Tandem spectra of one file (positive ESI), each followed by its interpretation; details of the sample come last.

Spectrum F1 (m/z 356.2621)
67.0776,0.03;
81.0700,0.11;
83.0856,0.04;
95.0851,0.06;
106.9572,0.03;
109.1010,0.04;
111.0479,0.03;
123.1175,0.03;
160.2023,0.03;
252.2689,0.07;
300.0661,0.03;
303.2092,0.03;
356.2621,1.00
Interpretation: Tentative formulas, best first: C20H38NO2S+ (57% of fragment height). The first would be C20H37NO2S as [M+H]+. If C20H38NO2S+: peaks explained: 252.2689 C17H34N+, 123.1175 C9H15+, 109.1010 C8H13+, 95.0851 C7H11+, 83.0856 C6H11+, 81.0700 C6H9+.

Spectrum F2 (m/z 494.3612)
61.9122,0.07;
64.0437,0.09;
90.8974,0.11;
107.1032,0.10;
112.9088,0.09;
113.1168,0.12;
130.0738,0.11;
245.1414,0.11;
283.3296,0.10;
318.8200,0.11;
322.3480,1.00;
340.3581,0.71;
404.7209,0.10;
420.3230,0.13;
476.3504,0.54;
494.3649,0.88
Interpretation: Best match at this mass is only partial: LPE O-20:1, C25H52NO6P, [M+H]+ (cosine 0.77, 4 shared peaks). Tentative formulas, best first: C25H53NO6P+ (56% of fragment height). The first would be C25H52NO6P as [M+H]+. If C25H53NO6P+: fragments: 476.3504 C25H51NO5P+, 420.3230 C22H47NO4P+, 340.3581 C22H46NO+, 322.3480 C22H44N+. Neutral losses: H2O to 476.3504.

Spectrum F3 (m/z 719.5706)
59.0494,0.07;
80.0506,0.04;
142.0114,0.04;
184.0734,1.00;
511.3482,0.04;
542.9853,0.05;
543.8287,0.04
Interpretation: C39H80N2O7P+; most likely C39H79N2O7P as [M+H]+. No structure assigned. (p = 0.80).
Peak assignments: 184.0734: C5H15NO4P+ | 59.0494: C3H7O+

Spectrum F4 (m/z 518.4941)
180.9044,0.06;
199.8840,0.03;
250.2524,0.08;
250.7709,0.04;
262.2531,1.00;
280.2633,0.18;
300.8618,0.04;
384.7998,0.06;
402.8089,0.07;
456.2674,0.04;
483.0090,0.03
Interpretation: Tentative formulas, best first: C34H64NO2+ (48% of fragment height). If C34H64NO2+: main product ions: 280.2633 C18H34NO+, 262.2531 C18H32N+, 250.2524 C17H32N+.

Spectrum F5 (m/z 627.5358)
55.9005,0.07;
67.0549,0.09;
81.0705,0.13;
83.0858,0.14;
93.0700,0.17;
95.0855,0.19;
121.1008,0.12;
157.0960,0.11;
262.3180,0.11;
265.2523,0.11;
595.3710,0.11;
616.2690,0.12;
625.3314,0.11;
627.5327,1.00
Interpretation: Tentative composition C41H71O4+. (p = 0.87).
Peak assignments: 627.5327: precursor | 265.2523: C18H33O+ | 121.1008: C9H13+ | 95.0855: C7H11+ | 93.0700: C7H9+ | 83.0858: C6H11+ | 81.0705: C6H9+ | 67.0549: C5H7+

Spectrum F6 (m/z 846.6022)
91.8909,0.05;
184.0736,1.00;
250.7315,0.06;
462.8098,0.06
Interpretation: Tentative composition C49H85NO8P+.
Peak assignments: 184.0736: C5H15NO4P+

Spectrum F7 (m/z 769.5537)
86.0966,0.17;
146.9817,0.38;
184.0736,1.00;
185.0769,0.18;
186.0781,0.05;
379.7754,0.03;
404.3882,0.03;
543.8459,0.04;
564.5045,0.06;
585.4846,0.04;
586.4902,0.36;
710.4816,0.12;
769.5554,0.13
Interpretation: Tentative composition C41H80NNaO8P+. The selected precursor is its M+1 isotope peak. (p = 0.64).

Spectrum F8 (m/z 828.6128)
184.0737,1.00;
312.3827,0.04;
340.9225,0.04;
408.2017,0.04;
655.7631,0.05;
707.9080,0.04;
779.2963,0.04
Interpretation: Likely the lipid PC 38:3;O (C46H86NO9P, [M+H]+). (p = 0.80).
Peak assignments: 184.0737: C5H15NO4P+

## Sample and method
Organism or sample type: Homo sapiens
Mass spectrometer: Thermo Q Exactive Orbitrap
Study design: Lipidomics of prostate cancer 22Rv1 cells comparing control with two CRISPR knockouts of THEM6, a gene linked to treatment resistance and lipid homeostasis. Each cell line was extracted in three biological replicates with three technical injections each.
Genotype: THEM6 knockout 1 (CRISPR)
Material: prostate cancer cells
Extract: butanol-methanol 1:1
Strain: 22Rv1
Run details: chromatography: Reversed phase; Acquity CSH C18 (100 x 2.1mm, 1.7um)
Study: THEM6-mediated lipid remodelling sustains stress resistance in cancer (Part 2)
